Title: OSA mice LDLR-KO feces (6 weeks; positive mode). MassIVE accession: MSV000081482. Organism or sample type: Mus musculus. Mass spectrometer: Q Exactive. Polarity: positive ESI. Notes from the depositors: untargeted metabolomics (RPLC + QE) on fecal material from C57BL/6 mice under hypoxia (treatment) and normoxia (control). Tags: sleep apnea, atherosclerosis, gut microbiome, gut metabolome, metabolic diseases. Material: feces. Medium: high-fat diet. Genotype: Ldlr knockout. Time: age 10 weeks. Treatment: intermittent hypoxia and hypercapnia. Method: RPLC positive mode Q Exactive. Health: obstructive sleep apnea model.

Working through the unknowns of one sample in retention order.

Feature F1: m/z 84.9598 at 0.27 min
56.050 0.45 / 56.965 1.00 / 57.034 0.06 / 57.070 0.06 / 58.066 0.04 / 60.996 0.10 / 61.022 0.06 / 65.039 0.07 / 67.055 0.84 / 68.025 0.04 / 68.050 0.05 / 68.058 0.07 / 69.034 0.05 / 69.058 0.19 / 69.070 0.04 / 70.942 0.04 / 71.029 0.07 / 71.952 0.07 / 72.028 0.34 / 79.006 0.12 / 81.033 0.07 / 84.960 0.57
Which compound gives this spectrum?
Mass differences fit CO to 56.965.

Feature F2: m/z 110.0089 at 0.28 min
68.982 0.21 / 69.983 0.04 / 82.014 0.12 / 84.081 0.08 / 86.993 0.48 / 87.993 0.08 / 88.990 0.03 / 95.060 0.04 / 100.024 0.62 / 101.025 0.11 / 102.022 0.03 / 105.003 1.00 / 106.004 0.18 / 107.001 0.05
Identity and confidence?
Likely magnesium adduct ion: MgC3H4NO2+. Estimated probability 0.96.

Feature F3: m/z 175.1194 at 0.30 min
60.056 0.52 / 70.065 1.00 C4H8N+ / 71.069 0.04 / 72.081 0.07 C4H10N+ / 84.081 0.02 / 87.044 0.04 / 97.076 0.02 / 98.060 0.04 C5H8NO+ loss of CH7N3O / 112.076 0.02 / 112.087 0.06 C5H10N3+ loss of CH5NO2 / 113.071 0.41 C5H9N2O+ loss of CH6N2O / 114.055 0.07 C5H8NO2+ loss of CH7N3 / 115.087 0.18 C5H11N2O+ loss of CH4N2O / 116.071 0.62 C5H10NO2+ from *CCCC(N)C(=O)O / 117.074 0.04 / 130.098 0.19 C5H12N3O+ loss of CH3NO / 141.066 0.02 / 157.109 0.04 / 158.092 0.16 C6H12N3O2+ loss of NH3 / 159.076 0.64 / 160.080 0.02 / 175.119 0.60 C6H15N4O2+ (precursor)
Which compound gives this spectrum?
Likely Arginine, NC(N)=NCCCC(N)C(=O)O (C6H14N4O2, [M+H]+). Class: Carboxylic acids and derivatives. Estimated probability 0.88.
Chance of each structure for C6H14N4O2 [M+H]+: 88% Arginine, NC(N)=NCCCC(N)C(=O)O; 12% none of these

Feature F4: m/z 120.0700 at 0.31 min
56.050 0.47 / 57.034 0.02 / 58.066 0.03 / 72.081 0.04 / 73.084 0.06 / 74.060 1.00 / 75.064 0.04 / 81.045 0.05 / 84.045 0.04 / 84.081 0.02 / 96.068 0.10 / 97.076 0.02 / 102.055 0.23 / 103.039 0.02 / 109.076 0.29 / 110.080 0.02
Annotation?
Not annotated.

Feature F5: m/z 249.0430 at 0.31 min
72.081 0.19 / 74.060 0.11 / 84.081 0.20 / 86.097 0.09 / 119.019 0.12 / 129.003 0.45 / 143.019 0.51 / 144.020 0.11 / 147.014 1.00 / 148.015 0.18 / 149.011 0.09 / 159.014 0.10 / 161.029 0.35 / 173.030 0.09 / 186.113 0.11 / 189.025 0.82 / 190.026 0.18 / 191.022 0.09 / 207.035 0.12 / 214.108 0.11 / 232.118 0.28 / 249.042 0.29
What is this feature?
No annotation.

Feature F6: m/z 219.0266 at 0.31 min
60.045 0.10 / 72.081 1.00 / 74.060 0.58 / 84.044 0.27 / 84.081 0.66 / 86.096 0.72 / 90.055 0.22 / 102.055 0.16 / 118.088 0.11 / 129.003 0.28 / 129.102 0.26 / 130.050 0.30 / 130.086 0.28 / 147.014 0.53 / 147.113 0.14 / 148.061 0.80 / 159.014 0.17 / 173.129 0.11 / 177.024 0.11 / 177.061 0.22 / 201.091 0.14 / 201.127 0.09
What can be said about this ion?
Small ions: 130.050 C5H8NO3+, 102.055 C4H8NO2+, 90.055 C3H8NO2+, 84.044 C4H6NO+, 74.060 C3H8NO+, 60.045 C2H6NO+.

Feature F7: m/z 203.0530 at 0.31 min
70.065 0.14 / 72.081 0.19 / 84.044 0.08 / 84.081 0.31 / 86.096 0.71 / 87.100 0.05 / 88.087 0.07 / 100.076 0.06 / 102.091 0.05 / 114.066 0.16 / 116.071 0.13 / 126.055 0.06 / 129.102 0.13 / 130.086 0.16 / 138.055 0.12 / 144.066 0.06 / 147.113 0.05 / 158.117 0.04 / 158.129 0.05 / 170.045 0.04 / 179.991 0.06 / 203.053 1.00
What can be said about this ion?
Small ions: 84.044 C4H6NO+.

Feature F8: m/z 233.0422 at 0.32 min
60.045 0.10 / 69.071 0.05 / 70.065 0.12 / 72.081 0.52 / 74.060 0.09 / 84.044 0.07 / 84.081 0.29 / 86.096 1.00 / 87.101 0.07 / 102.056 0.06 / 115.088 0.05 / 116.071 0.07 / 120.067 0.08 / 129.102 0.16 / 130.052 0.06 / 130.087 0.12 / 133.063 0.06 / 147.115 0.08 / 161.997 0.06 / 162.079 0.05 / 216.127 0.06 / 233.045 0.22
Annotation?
Small ions: 116.071 C5H10NO2+, 102.056 C4H8NO2+, 84.081 C5H10N+, 84.044 C4H6NO+, 74.060 C3H8NO+, 72.081 C4H10N+, 70.065 C4H8N+, 60.045 C2H6NO+.

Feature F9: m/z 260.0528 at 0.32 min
69.070 0.04 / 70.065 0.06 C4H8N+ / 72.081 0.15 C4H10N+ / 84.044 0.09 C4H6NO+ / 84.081 0.74 C5H10N+ / 86.060 0.05 C4H8NO+ / 86.096 1.00 C5H12N+ / 87.100 0.04 / 100.076 0.04 / 114.066 0.09 / 116.070 0.04 / 124.923 0.04 / 128.071 0.04 C6H10NO2+ / 129.102 0.49 / 130.050 0.09 C5H8NO3+ / 130.087 0.46 C6H12NO2+ / 143.118 0.07 / 147.077 0.11 / 147.113 0.51 / 148.061 0.15 C5H10NO4+ / 171.113 0.04 / 260.053 0.76 C8H15KNO6+ (precursor)
What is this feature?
Ion C8H15KNO6+, likely [M+K]+ of C8H15NO6; structure open. Another ion of the same compound would help confirm this. Estimated probability 0.76.

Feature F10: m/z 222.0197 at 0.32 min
70.065 0.01 C4H8N+ / 72.081 0.03 C4H10N+ / 74.060 0.03 C3H8NO+ / 84.081 0.03 C5H10N+ / 86.060 0.01 C4H8NO+ / 86.096 0.16 C5H12N+ / 126.055 0.01 / 129.103 0.01 / 130.086 0.02 / 138.055 0.02 / 158.081 0.01 / 162.946 0.18 C2H4KO4S+ loss of C3H9N / 164.946 0.01 / 170.990 0.02 / 186.076 0.02 / 188.092 0.02 / 189.001 0.01 / 198.986 0.03 / 204.087 0.02 / 206.103 0.03 / 216.996 0.02 / 222.020 1.00 C5H13KNO4S+ (precursor)
Best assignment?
Ion formula probably C5H13KNO4S+. Estimated probability 0.60.
Chance of each structure for C5H13NO4S [M+K]+: 47% choline sulfate, C[N+](C)(C)CCOS(=O)(=O)[O-]; 53% none of these

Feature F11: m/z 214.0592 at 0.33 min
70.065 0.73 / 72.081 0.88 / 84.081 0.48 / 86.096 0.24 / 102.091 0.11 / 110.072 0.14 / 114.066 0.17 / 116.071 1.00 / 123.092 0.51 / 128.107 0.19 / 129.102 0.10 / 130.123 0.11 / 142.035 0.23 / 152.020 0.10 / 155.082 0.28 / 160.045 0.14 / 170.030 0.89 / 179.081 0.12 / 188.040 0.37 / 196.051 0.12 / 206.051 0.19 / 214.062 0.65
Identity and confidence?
Not annotated.

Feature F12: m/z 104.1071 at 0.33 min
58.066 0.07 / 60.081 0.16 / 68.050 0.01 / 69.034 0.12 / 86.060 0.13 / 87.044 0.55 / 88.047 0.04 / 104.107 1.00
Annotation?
Ion formula C5H14NO+; adduct and structure open.

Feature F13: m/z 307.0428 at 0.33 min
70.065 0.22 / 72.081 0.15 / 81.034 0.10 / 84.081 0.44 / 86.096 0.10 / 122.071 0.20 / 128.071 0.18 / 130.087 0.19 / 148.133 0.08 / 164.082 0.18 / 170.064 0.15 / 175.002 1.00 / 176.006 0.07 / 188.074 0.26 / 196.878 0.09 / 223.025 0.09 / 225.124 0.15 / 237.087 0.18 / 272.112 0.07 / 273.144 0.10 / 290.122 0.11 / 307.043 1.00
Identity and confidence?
Mass differences fit C5H8O4 to 175.002. Small ions: 86.096 C5H12N+, 84.081 C5H10N+, 72.081 C4H10N+, 70.065 C4H8N+.

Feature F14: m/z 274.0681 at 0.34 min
60.056 0.08 / 70.065 0.37 C4H8N+ / 72.081 0.46 C4H10N+ / 84.045 0.22 C4H6NO+ / 84.081 0.68 C5H10N+ / 86.097 0.27 C5H12N+ / 114.066 0.13 / 116.071 0.15 C5H10NO2+ / 122.925 1.00 / 129.066 0.11 / 129.102 0.40 / 130.050 0.10 C5H8NO3+ / 130.087 0.28 C6H12NO2+ / 147.113 0.21 / 159.028 0.28 C6H7O5+ / 171.149 0.09 / 175.119 0.24 / 183.113 0.09 / 207.051 0.11 / 257.160 0.12 / 258.144 0.16 / 274.067 0.41 C9H17KNO6+ (precursor)
What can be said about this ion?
Ion C9H17KNO6+, likely [M+K]+ of C9H17NO6; structure open. Another ion of the same compound would help confirm this. Estimated probability 0.78.

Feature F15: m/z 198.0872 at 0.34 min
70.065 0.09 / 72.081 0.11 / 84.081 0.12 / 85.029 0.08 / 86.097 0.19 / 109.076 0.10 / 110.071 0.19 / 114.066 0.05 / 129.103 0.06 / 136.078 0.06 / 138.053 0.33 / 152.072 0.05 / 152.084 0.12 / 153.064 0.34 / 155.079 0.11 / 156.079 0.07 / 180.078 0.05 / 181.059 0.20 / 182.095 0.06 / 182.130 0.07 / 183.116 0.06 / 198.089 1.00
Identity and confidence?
Ion formula C8H12N3O3+; adduct and structure open. A better scan would help confirm this.

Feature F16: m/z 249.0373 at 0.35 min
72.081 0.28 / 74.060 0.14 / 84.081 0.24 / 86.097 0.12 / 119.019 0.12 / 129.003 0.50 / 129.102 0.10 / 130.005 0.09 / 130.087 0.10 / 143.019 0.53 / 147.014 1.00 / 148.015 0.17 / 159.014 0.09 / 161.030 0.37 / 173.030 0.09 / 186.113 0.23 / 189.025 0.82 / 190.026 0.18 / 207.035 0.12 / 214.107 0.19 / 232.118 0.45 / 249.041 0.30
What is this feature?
Small ions: 74.060 C3H8NO+, 72.081 C4H10N+.

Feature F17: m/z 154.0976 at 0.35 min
95.060 1.00 C5H7N2+ from *CCc1c[nH]cn1 / 96.063 0.07 / 110.071 0.33 C5H8N3+ loss of C2H4O / 112.087 0.30 C5H10N3+ loss of C2H2O / 122.071 0.04 C6H8N3+ loss of CH4O / 130.017 0.03 / 131.019 0.04 / 133.060 0.03 / 136.087 0.21 C7H10N3+ loss of H2O / 137.071 0.02 / 137.091 0.02 / 138.055 0.03 / 154.097 0.38 C7H12N3O+ (precursor)
Identity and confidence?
Likely N-Acetylhistamine, CC(=O)NCCc1c[nH]cn1 (C7H11N3O, [M+H]+). Estimated probability 0.84.
Chance of each structure for C7H11N3O [M+H]+: 84% N-Acetylhistamine, CC(=O)NCCc1c[nH]cn1; 16% none of these

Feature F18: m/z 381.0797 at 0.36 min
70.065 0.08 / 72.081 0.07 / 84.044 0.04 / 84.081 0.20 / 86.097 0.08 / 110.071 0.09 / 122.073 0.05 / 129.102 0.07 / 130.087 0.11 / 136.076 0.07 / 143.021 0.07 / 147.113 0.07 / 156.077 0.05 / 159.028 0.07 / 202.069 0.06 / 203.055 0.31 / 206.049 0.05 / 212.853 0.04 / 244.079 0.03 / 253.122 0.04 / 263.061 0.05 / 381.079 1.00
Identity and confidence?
Small ions: 86.097 C5H12N+, 84.081 C5H10N+, 84.044 C4H6NO+, 72.081 C4H10N+, 70.065 C4H8N+.

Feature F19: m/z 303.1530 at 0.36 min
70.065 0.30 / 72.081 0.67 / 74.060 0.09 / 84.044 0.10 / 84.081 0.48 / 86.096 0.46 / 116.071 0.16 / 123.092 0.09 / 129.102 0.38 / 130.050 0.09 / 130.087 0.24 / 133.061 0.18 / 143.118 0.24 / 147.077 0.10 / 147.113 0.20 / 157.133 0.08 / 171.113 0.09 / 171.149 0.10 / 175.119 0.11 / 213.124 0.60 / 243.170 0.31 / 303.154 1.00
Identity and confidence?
Mass differences fit C5H8O4 to 171.113. Small ions: 130.050 C5H8NO3+, 123.092 C7H11N2+, 116.071 C5H10NO2+, 86.096 C5H12N+, 84.081 C5H10N+, 84.044 C4H6NO+, 74.060 C3H8NO+, 72.081 C4H10N+, 70.065 C4H8N+. Formula candidates: C13H23N2O6+ (score 0.41, explains 100%).

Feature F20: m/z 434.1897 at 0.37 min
70.065 0.11 C4H8N+ / 72.081 0.23 C4H10N+ / 84.081 0.12 C5H10N+ / 86.097 0.04 C5H12N+ / 112.039 0.05 C5H6NO2+ / 112.112 0.05 C7H14N+ / 127.087 0.17 C6H11N2O+ / 129.102 0.05 C6H13N2O+ / 130.086 0.05 C6H12NO2+ / 159.059 0.04 C6H11N2OS+ / 169.097 0.43 C8H13N2O2+ / 170.101 0.04 / 183.113 0.05 C9H15N2O2+ / 201.070 0.25 / 235.057 0.04 / 240.171 0.05 C12H22N3O2+ / 257.197 0.05 C12H25N4O2+ / 306.130 0.06 C12H24N3O2S2+ / 323.157 0.12 C12H27N4O2S2+ / 392.178 0.04 C15H30N5O3S2+ loss of C2H2O / 416.180 0.06 C17H30N5O3S2+ loss of H2O / 434.190 1.00 C17H32N5O4S2+ (precursor)
Annotation?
Ion C17H32N5O4S2+, likely [M+H]+ of C17H31N5O4S2; structure open. Estimated probability 0.86.

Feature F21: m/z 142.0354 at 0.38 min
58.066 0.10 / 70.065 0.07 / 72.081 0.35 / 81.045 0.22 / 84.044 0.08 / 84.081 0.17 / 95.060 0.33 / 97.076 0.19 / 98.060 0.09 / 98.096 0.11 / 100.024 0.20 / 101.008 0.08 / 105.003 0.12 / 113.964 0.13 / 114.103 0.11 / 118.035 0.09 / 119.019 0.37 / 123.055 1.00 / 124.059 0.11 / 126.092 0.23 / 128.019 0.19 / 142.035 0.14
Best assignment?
Mass differences fit C2H2O to 100.024.

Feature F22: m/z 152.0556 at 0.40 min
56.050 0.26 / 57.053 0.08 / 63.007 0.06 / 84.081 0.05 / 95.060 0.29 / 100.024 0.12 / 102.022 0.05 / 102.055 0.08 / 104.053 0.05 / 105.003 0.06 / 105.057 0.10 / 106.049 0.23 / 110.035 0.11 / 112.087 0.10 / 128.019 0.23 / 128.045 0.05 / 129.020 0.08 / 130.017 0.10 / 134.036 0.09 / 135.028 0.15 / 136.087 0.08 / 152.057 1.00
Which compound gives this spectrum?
Ion formula probably C5H6N5O+. A better scan would help confirm this.
